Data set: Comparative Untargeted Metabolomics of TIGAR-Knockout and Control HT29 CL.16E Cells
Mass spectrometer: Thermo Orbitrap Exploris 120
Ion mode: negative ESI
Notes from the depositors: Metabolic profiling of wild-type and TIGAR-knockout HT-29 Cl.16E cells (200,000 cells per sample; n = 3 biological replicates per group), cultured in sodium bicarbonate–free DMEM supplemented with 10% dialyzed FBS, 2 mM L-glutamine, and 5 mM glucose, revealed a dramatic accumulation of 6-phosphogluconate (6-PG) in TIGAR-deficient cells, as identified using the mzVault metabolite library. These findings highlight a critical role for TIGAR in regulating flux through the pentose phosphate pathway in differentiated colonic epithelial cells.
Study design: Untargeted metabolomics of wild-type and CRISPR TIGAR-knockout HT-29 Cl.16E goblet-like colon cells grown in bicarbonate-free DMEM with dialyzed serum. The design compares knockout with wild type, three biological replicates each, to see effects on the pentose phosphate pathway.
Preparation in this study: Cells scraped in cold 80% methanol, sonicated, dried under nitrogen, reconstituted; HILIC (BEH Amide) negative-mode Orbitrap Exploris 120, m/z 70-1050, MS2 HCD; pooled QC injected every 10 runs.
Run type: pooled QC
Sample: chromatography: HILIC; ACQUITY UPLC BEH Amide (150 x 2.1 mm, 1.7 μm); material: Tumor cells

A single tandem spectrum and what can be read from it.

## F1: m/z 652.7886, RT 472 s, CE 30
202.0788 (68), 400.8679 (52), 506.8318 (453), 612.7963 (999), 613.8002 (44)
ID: Likely inorganic or metal-containing ion.
